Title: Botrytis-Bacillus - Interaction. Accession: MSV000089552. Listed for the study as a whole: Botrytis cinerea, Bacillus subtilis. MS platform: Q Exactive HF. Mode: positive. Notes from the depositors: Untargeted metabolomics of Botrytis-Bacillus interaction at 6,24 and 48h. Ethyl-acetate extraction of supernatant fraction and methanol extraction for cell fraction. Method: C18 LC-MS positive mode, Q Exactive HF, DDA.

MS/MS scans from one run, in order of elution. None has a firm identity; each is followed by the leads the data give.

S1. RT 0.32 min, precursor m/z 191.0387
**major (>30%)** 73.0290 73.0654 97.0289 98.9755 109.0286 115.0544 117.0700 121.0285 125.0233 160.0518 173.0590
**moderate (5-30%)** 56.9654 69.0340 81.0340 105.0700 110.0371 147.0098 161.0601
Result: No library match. No formula scored well. Low-mass fragments fit 117.0700 C9H9+, 115.0544 C9H7+, 97.0289 C5H5O2+, 81.0340 C5H5O+, 73.0654 C4H9O+, 73.0290 C3H5O2+, 69.0340 C4H5O+.

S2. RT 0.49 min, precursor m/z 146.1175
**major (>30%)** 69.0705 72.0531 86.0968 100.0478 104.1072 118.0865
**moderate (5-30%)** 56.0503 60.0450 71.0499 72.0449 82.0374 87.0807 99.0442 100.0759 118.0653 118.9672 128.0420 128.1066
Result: Composition C7H16NO2+; not identified further.
Peak assignments: m/z 56.0503 C3H6N+ loss of C4H10O2; m/z 60.0450 C2H6NO+ loss of C5H10O; m/z 69.0705 C5H9+ loss of C2H7NO2; m/z 71.0499 C4H7O+ loss of C3H9NO; m/z 72.0449 C3H6NO+ loss of C4H10O; m/z 86.0968 C5H12N+ loss of C2H4O2; m/z 87.0807 C5H11O+ loss of C2H5NO; m/z 100.0759 C5H10NO+ loss of C2H6O; m/z 104.1072 C5H14NO+ loss of C2H2O; m/z 118.0865 C5H12NO2+ loss of C2H4; m/z 128.1066 C7H14NO+ loss of H2O

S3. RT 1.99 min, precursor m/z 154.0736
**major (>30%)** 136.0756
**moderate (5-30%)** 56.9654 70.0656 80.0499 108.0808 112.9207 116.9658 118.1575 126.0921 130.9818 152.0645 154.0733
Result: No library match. No formula scored well. Low-mass fragments fit 108.0808 C7H10N+, 80.0499 C5H6N+.

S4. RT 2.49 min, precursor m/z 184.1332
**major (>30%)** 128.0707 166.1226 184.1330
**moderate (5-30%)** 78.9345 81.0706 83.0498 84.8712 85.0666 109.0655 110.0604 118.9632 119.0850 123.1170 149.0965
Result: C10H18NO2+; most likely C10H17NO2 as [M+H]+. No structure assigned.
Peak assignments: m/z 81.0706 C6H9+; m/z 83.0498 C5H7O+; m/z 109.0655 C7H9O+ loss of C3H9NO; m/z 110.0604 C6H8NO+ loss of C4H10O; m/z 119.0850 C9H11+ loss of CH7NO2; m/z 123.1170 C9H15+ loss of CH3NO2; m/z 128.0707 C6H10NO2+ loss of C4H8; m/z 149.0965 C10H13O+ loss of H2O + NH3; m/z 166.1226 C10H16NO+ loss of H2O; m/z 184.1330 precursor

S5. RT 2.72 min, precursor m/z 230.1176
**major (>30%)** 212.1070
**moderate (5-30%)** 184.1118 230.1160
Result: C14H16NO2+; most likely C14H15NO2 as [M+H]+. No structure assigned.
Peak assignments: m/z 184.1118 C13H14N+ loss of CH2O2; m/z 212.1070 C14H14NO+ loss of H2O; m/z 230.1160 precursor

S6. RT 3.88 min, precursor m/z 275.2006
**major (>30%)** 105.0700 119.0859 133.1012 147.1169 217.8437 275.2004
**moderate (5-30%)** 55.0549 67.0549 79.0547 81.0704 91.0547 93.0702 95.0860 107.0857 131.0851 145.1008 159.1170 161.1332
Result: Composition C18H27O2+; not identified further. Class: Fatty Acyls.
Peak assignments: m/z 55.0549 C4H7+; m/z 67.0549 C5H7+; m/z 79.0547 C6H7+; m/z 81.0704 C6H9+; m/z 91.0547 C7H7+; m/z 93.0702 C7H9+; m/z 95.0860 C7H11+; m/z 105.0700 C8H9+; m/z 107.0857 C8H11+; m/z 119.0859 C9H11+; m/z 131.0851 C10H11+; m/z 133.1012 C10H13+; m/z 145.1008 C11H13+; m/z 147.1169 C11H15+; m/z 159.1170 C12H15+; m/z 161.1332 C12H17+; m/z 275.2004 precursor

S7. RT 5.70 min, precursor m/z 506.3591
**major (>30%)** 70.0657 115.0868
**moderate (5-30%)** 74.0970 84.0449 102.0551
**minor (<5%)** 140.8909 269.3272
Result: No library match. Tentative formulas, best first: C28H48N3O5+ (score 0.67, explains 71%). The first would be C28H47N3O5 as [M+H]+. Assuming C28H48N3O5+: fragments: 115.0868 C5H11N2O+, 102.0551 C4H8NO2+, 84.0449 C4H6NO+, 74.0970 C4H12N+, 70.0657 C4H8N+.

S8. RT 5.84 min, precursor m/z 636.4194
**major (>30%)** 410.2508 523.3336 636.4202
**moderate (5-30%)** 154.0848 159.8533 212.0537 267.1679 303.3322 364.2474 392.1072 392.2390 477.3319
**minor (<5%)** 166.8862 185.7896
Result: C32H59N3NaO8+; most likely C32H59N3O8 as [M+Na]+. No structure assigned.
Peak assignments: m/z 154.0848 C6H13NNaO2+; m/z 212.0537 C7H11NNaO5+; m/z 267.1679 C12H24N2NaO3+; m/z 364.2474 C19H35NNaO4+; m/z 392.2390 C17H34N3O7+; m/z 410.2508 C17H36N3O8+; m/z 636.4202 precursor

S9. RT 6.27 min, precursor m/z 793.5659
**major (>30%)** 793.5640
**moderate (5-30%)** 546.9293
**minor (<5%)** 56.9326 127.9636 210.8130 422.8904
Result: Best ion formula, uncertain: C40H82NaO13+. This ion alone may not settle the call.

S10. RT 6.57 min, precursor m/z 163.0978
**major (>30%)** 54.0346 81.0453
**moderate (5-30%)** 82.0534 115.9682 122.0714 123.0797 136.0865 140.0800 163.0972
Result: C8H11N4+; most likely C8H10N4 as [M+H]+. No structure assigned.
Peak assignments: m/z 54.0346 C3H4N+; m/z 81.0453 C4H5N2+ loss of C4H6N2; m/z 122.0714 C6H8N3+ loss of C2H3N; m/z 136.0865 C7H10N3+ loss of HCN; m/z 163.0972 precursor
